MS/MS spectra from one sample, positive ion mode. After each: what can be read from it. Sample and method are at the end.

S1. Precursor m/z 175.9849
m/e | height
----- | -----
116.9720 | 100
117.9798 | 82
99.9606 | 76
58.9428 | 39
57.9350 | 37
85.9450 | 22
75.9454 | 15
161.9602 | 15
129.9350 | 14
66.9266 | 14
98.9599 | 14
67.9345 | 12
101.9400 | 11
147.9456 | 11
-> Likely inorganic or metal-containing ion. The spectrum may be mixed. RT 13.2 min. CE 60.

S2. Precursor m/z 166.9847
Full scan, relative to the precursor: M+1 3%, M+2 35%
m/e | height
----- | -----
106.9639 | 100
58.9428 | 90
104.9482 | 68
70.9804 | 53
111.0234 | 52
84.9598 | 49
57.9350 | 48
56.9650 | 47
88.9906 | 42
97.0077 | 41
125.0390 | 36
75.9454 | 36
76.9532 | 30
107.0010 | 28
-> Likely inorganic or metal-containing ion. RT 13.2 min. CE 60.

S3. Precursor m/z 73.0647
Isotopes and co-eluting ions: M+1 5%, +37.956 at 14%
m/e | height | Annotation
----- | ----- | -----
73.0649 | 100 | precursor
55.0545 | 15 | C4H7+
58.0415 | 2 | 
57.0336 | 1 | C3H5O+
53.0387 | 1 | 
-> C4H9O+; most likely C4H8O as [M+H]+. No structure assigned. Class: Organooxygen compounds. RT 13.2 min. CE 60.
Structure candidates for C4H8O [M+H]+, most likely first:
Butanone, CCC(C)=O 33%
2-methylpropanal, CC(C)C=O 11%
none of these 56%

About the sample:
Mass spectrometer: Thermo Q Exactive Orbitrap
Preparation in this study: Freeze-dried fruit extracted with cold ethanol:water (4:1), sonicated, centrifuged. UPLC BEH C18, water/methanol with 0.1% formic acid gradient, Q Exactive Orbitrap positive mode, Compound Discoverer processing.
Run type: standard
Method: positive mode, data-dependent top5 MS2
Material: cytokinin standard mix
Sample: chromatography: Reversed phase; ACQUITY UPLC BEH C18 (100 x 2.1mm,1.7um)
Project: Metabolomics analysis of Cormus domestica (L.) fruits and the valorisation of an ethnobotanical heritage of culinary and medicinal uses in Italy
